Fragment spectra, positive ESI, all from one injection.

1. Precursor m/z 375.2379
55.0187 (50)[C3H3O+] 55.0551 (112)[C4H7+] 67.0550 (67)[C5H7+] 69.0343 (85)[C4H5O+] 69.0706 (130)[C5H9+]
71.0499 (108)[C4H7O+] 79.0549 (62)[C6H7+] 81.0342 (35) 81.0706 (160)[C6H9+] 83.0862 (120)[C6H11+]
85.0291 (168)[C4H5O2+] 85.0652 (33) 91.0548 (40)[C7H7+] 93.0705 (129)[C7H9+] 95.0861 (280)[C7H11+]
97.0290 (66)[C5H5O2+] 97.0653 (133)[C6H9O+] 97.1017 (115)[C7H13+] 99.0810 (212)[C6H11O+] 105.0700 (31)
107.0860 (300)[C8H11+] 109.0289 (32) 109.1016 (77)[C8H13+] 111.0808 (96)[C7H11O+] 121.1014 (436)[C9H13+]
125.0964 (89)[C8H13O+] 127.0391 (163)[C6H7O3+] 135.1169 (105)[C10H15+] 137.1326 (64)[C10H17+] 149.1324 (42)[C11H17+]
177.1639 (1000)[C13H21+] 178.1671 (52) 195.1381 (71)[C12H19O2+] 195.1746 (177)[C13H23O+] 213.1488 (597)[C12H21O3+]
213.1845 (412)[C13H25O2+]
Best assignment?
[M+H]+ of C19H34O7; a weak lead is Tsangane L 3-glucoside, CC1=C(CCC(C)O)C(C)(C)CC(OC2OC(CO)C(O)C(O)C2O)C1 or something close to it. Likely class: Prenol lipids. Confidence 0.60. Energy setting: 27.5.
Structure candidates for C19H34O7 [M+H]+, most likely first: Tsangane L 3-glucoside, CC1=C(CCC(C)O)C(C)(C)CC(OC2OC(CO)C(O)C(O)C2O)C1, p=0.31 | CC1=C(CCC(C)OC2OC(CO)C(O)C(O)C2O)C(C)(C)CC(O)C1, p=0.12 | none of these, p=0.57

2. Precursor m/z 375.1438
55.0187 (151)[C3H3O+] 84.0450 (30) 85.0291 (20) 86.0970 (84) 87.1004 (20)
91.0548 (187)[C7H7+] 95.0498 (24) 103.0547 (30) 105.0338 (23) 105.0704 (96)[C8H9+]
107.0498 (29) 115.0545 (31) 118.0414 (25) 119.0495 (303)[C8H7O+] 122.0367 (21)
123.0444 (25) 127.0393 (84)[C6H7O3+] 131.0494 (22) 132.1024 (21) 133.0648 (122)[C9H9O+]
136.0522 (29) 137.0597 (243)[C8H9O2+] 146.0358 (53) 147.0441 (520)[C9H7O2+] 149.0603 (22)
151.0753 (22) 161.0598 (338)[C10H9O2+] 167.0702 (89)[C9H11O3+] 177.0547 (31) 179.0703 (1000)[C10H11O3+]
197.1287 (21) 203.0702 (48)[C12H11O3+] 277.0862 (25) 307.0969 (31) 309.1113 (41)
327.1230 (37)
Which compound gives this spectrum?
Ion C20H23O7+, likely [M+H]+ of C20H22O7; structure open. Confidence 0.74. Energy setting: 27.5.
Structure candidates for C20H22O7 [M+H]+, most likely first: Erythro-Guaiacylglycerol-beta-coniferyl aldehyde ether, COc1cc(C(O)C(CO)Oc2ccc(C=CC=O)cc2OC)ccc1O, p=0.21 | COc1cc(C(O)C(O)COc2ccc(C=CC=O)cc2OC)ccc1O, p=0.12 | none of these, p=0.67

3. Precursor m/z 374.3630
55.0551 (9) 57.0708 (62)[C4H9+] 58.0660 (10) 70.0659 (159)[C4H8N+] 71.0864 (22)[C5H11+]
72.0817 (6) 85.1018 (13) 88.0763 (195)[C4H10NO+] 102.0919 (140)[C5H12NO+] 127.0395 (7)
132.1023 (11) 146.1179 (8) 150.1127 (13) 268.3010 (9) 312.3261 (391)[C20H42NO+ loss of C2H6O2]
313.3305 (20) 356.3531 (27)[C22H46NO2+ loss of H2O] 374.3629 (1000)[C22H48NO3+ (precursor)]
Best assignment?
[M+H]+ of C22H47NO3; a weak lead is 2-[hexadecyl-[2-(2-hydroxyethoxy)ethyl]amino]ethanol, CCCCCCCCCCCCCCCCN(CCO)CCOCCO or something close to it. Confidence 0.61. Energy setting: 27.5.
Structure candidates for C22H47NO3 [M+H]+, most likely first: 2-[hexadecyl-[2-(2-hydroxyethoxy)ethyl]amino]ethanol, CCCCCCCCCCCCCCCCN(CCO)CCOCCO, p=0.61 | none of these, p=0.39

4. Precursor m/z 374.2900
55.0551 (341)[C4H7+] 67.0551 (899)[C5H7+] 69.0707 (330)[C5H9+] 71.0499 (1000)[C4H7O+] 79.0549 (442)[C6H7+]
81.0706 (695)[C6H9+] 83.0862 (175)[C6H11+] 91.0547 (328)[C7H7+] 93.0705 (656)[C7H9+] 95.0860 (423)[C7H11+]
97.0652 (208)[C6H9O+] 97.1016 (294)[C7H13+] 105.0702 (316)[C8H9+] 107.0860 (761)[C8H11+] 109.1015 (579)[C8H13+]
117.0701 (160)[C9H9+] 119.0860 (342)[C9H11+] 121.1013 (310)[C9H13+] 125.0961 (284)[C8H13O+] 131.0857 (173)[C10H11+]
133.1013 (229)[C10H13+] 135.0807 (331)[C9H11O+] 135.1167 (232)[C10H15+] 145.1012 (152)[C11H13+] 147.1168 (170)[C11H15+]
149.1323 (163)[C11H17+] 159.1171 (336)[C12H15+] 173.1176 (725)[C9H17O3+] 177.1276 (276)[C12H17O+] 187.1330 (609)[C10H19O3+]
203.1281 (248)[C10H19O4+] 241.1797 (572)[C14H25O3+] 275.2010 (473)[C18H27O2+ loss of C2H13NO3] 289.2165 (211)[C19H29O2+ loss of CH11NO3] 307.2267 (158)[C19H31O3+ loss of CH9NO2]
351.1862 (157)
Which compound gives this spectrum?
Ion C20H40NO5+, likely [M+NH4]+ of C20H36O5; structure open. Confidence 0.85. Energy setting: 27.5.

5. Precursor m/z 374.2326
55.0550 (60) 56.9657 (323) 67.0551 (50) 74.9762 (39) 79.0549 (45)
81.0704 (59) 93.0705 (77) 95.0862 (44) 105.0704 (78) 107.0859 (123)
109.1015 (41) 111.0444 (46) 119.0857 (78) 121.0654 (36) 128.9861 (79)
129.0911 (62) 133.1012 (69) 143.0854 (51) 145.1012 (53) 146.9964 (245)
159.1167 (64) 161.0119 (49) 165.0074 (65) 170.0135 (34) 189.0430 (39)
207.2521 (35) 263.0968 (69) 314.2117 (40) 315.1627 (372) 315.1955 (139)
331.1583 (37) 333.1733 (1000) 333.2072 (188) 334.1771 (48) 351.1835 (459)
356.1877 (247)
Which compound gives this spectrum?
Best ion formula, uncertain: C22H32NO4+. Some main peaks are unassigned, so the spectrum may be mixed. Energy setting: 27.5.

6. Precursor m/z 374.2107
55.0551 (23) 59.0500 (25) 61.0292 (39) 68.0504 (26) 69.0707 (40)[C5H9+]
70.0659 (29) 71.0499 (86)[C4H7O+] 72.0816 (38) 79.0549 (30) 81.0705 (161)[C6H9+]
84.0813 (26) 85.0288 (21) 86.0970 (76)[C5H12N+] 87.0811 (20) 91.0546 (25)
101.0424 (34) 113.0965 (21) 119.0495 (36) 126.0247 (322)[C5H6N2S+•] 127.0392 (74)[C6H7O3+]
141.0480 (1000)[C6H9N2S+] 142.0322 (57)[C6H8NOS+] 143.0638 (120)[C6H11N2S+] 147.0441 (115)[C9H7O2+] 157.0431 (25)
197.1107 (195)[C10H17N2S+] 239.1212 (98)[C12H19N2OS+] 253.1370 (38) 265.1003 (70) 271.1473 (585)[C13H23N2O2S+]
272.1514 (21) 298.1948 (130)[C15H28N3OS+ loss of C2H4O3] 312.2115 (24) 330.2208 (424)[C16H32N3O2S+ loss of CO2] 331.2240 (22)
342.1848 (44)[C16H28N3O3S+ loss of CH4O]
Annotation?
Best ion formula, uncertain: C17H32N3O4S+. Confidence 0.63. Energy setting: 27.5.

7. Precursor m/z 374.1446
53.0394 (20) 55.0187 (29) 57.0342 (28) 61.0293 (22) 65.0394 (23)
69.0343 (149)[C4H5O+] 71.0499 (18) 73.0291 (34) 81.0343 (111)[C5H5O+] 85.0291 (435)[C4H5O2+]
86.0970 (30) 87.0083 (200)[C3H3O3+] 91.0548 (1000)[C7H7+] 92.0582 (20) 97.0290 (143)[C5H5O2+]
99.0445 (69)[C5H7O2+] 103.0394 (19) 105.0187 (329)[C3H5O4+] 105.0702 (15) 108.0449 (24)
109.0288 (148)[C6H5O2+] 117.0183 (19) 127.0392 (335)[C6H7O3+] 129.0181 (26) 129.0701 (14)
145.0495 (167)[C6H9O4+] 147.0289 (20) 159.0291 (77)[C6H7O5+] 175.0749 (24) 189.0399 (31)
195.0658 (17) 199.0759 (25) 213.0388 (18) 217.0874 (14) 231.0500 (85)[C9H11O7+]
248.0780 (18)
What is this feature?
[M+NH4]+ of C16H20O9; a weak lead is O=C(O)CC(=O)OCC1OC(OCc2ccccc2)C(O)C(O)C1O or something close to it. Likely class: Organooxygen compounds. Confidence 0.56. Energy setting: 27.5.
Structure candidates for C16H20O9 [M+NH4]+, most likely first: O=C(O)CC(=O)OCC1OC(OCc2ccccc2)C(O)C(O)C1O, p=0.56 | none of these, p=0.44

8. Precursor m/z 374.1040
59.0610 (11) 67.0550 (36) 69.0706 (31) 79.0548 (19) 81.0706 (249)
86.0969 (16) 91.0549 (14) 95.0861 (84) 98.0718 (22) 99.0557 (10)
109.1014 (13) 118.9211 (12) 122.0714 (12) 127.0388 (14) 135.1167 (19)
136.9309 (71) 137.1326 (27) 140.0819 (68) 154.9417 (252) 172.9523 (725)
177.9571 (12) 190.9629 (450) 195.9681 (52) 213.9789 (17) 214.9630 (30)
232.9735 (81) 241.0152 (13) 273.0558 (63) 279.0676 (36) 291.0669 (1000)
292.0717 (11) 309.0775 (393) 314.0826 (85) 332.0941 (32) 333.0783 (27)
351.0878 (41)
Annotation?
Low-mass fragments fit 140.0819 C6H10N3O+, 95.0861 C7H11+, 81.0706 C6H9+. Formula: undetermined. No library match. Energy setting: 27.5.

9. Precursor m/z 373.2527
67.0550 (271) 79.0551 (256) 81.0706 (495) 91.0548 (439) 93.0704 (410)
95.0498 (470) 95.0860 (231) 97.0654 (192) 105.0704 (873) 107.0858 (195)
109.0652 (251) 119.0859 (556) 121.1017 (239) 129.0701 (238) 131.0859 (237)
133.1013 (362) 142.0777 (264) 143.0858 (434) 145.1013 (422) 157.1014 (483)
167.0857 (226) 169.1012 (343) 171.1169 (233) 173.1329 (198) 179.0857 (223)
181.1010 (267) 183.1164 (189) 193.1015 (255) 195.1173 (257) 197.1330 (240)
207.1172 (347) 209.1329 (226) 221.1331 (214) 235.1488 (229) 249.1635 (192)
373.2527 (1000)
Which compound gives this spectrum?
Tentative formulas, best first: C27H33O+, score 0.89; C19H37N2O3S+, score 0.10. Assuming C27H33O+: main product ions: 249.1635 C19H21+, 235.1488 C18H19+, 221.1331 C17H17+, 209.1329 C16H17+, 207.1172 C16H15+, 197.1330 C15H17+, 195.1173 C15H15+, 193.1015 C15H13+, 183.1164 C14H15+, 181.1010 C14H13+, 179.0857 C14H11+, 173.1329 C13H17+, 171.1169 C13H15+, 169.1012 C13H13+, 167.0857 C13H11+, 157.1014 C12H13+, 145.1013 C11H13+, 143.0858 C11H11+, 133.1013 C10H13+, 131.0859 C10H11+, 129.0701 C10H9+, 121.1017 C9H13+, 119.0859 C9H11+, 109.0652 C7H9O+, 107.0858 C8H11+, 105.0704 C8H9+, 97.0654 C6H9O+, 95.0860 C7H11+, 95.0498 C6H7O+, 93.0704 C7H9+, 91.0548 C7H7+, 81.0706 C6H9+, 79.0551 C6H7+, 67.0550 C5H7+. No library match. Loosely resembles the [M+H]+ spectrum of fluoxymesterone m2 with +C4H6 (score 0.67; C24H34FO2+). Energy setting: 27.5.

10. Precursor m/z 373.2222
55.0550 (89)[C4H7+] 67.0551 (196)[C5H7+] 69.0343 (113)[C4H5O+] 69.0706 (208)[C5H9+] 79.0549 (96)[C6H7+]
81.0706 (358)[C6H9+] 83.0498 (115)[C5H7O+] 85.0291 (171)[C4H5O2+] 93.0704 (97)[C7H9+] 95.0862 (359)[C7H11+]
105.0701 (84)[C8H9+] 107.0859 (197)[C8H11+] 109.0651 (89)[C7H9O+] 109.1016 (747)[C8H13+] 119.0859 (246)[C9H11+]
121.1014 (130)[C9H13+] 123.0805 (130)[C8H11O+] 123.1170 (99)[C9H15+] 133.1016 (151)[C10H13+] 135.1170 (628)[C10H15+]
136.9309 (86) 137.0967 (161)[C9H13O+] 151.1120 (92)[C10H15O+] 154.9417 (311) 163.0757 (92)[C10H11O2+]
167.0704 (409)[C9H11O3+] 172.9523 (670) 175.1485 (306)[C13H19+] 190.9627 (433) 193.1589 (456)[C13H21O+]
211.1694 (811)[C13H23O2+] 273.0564 (105) 291.0668 (1000) 309.0780 (388) 313.1170 (85)
314.0826 (108)
Annotation?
Ion C19H33O7+, likely [M+H]+ of C19H32O7; structure open. Confidence 0.97. Energy setting: 27.5.

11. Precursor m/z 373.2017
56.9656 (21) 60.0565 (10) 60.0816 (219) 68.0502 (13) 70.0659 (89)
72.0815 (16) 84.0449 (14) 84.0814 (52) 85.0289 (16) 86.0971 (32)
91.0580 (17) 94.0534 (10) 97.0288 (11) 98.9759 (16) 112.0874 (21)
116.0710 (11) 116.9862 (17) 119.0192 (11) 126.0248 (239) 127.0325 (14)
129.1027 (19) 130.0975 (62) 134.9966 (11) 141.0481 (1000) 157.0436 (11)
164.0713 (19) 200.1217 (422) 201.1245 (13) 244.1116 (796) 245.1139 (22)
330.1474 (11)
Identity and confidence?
Low-mass fragments fit 130.0975 C5H12N3O+, 84.0814 C5H10N+. Tentative formulas, best first: C15H29N6O3S+, score 0.12. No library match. Energy setting: 27.5.

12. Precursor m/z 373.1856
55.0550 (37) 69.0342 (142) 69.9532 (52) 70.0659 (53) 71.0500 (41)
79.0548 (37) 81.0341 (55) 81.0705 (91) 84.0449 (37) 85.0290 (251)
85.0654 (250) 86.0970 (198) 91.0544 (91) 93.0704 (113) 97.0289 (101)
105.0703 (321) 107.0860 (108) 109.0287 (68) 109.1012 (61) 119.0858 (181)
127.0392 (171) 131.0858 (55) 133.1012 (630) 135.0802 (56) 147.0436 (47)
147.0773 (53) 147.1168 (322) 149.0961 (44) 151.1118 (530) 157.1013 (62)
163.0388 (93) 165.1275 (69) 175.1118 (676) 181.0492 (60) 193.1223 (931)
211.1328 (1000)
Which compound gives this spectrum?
Losses from the precursor: C6H10O5 to 211.1328, C6H12O6 to 193.1223. Low-mass fragments fit 165.1275 C11H17O+, 157.1013 C12H13+, 151.1118 C10H15O+, 147.1168 C11H15+, 147.0773 C5H11N2O3+, 133.1012 C10H13+, 131.0858 C10H11+, 127.0392 C6H7O3+, 119.0858 C9H11+, 109.1012 C8H13+, 109.0287 C6H5O2+, 107.0860 C8H11+, 105.0703 C8H9+, 97.0289 C5H5O2+, 93.0704 C7H9+, 91.0544 C7H7+, 86.0970 C5H12N+, 85.0654 C5H9O+, 85.0290 C4H5O2+, 81.0705 C6H9+, 81.0341 C5H5O+, 70.0659 C4H8N+, 69.0342 C4H5O+. Formula: undetermined. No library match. Energy setting: 27.5.

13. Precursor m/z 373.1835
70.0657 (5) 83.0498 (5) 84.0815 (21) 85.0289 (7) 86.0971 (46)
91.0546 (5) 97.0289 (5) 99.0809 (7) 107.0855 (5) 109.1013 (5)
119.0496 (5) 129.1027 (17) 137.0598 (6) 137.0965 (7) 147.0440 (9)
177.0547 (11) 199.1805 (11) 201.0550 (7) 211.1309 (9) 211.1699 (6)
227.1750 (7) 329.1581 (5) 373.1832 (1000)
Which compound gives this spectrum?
Losses from the precursor: C6H10O5 to 211.1309. Low-mass fragments fit 137.0965 C9H13O+, 129.1027 C6H13N2O+, 109.1013 C8H13+, 107.0855 C8H11+, 99.0809 C6H11O+, 97.0289 C5H5O2+, 91.0546 C7H7+, 86.0971 C5H12N+, 85.0289 C4H5O2+, 84.0815 C5H10N+, 83.0498 C5H7O+, 70.0657 C4H8N+. Tentative formulas, best first: C14H25N6O6+, score 0.20. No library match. Energy setting: 27.5.

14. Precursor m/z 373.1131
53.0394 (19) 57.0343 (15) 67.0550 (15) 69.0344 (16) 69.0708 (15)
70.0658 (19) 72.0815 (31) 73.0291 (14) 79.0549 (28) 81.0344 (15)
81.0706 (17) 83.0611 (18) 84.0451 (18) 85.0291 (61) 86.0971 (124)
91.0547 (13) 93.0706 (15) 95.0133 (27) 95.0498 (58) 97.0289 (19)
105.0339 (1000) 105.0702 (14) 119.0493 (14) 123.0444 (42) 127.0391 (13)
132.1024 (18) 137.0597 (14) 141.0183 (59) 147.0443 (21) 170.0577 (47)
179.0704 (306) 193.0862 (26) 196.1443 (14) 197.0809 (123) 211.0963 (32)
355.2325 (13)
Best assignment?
Losses from the precursor: C6H8O6 to 197.0809. Low-mass fragments fit 95.0498 C6H7O+, 86.0971 C5H12N+, 85.0291 C4H5O2+. Formula: undetermined. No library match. Energy setting: 27.5.

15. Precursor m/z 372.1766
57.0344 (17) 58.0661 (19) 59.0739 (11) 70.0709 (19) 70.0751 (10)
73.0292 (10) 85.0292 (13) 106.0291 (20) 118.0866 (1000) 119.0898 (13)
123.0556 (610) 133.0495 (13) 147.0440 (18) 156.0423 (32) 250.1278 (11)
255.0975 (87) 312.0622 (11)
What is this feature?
Tentative formulas, best first: C16H26N3O7+, score 0.71. Assuming C16H26N3O7+: assigned ions: 255.0975 C11H15N2O5+, 123.0556 C6H7N2O+, 118.0866 C5H12NO2+. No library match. Energy setting: 27.5.

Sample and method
Species named by the depositors: Solidago canadensis
MS platform: Q Exactive
Data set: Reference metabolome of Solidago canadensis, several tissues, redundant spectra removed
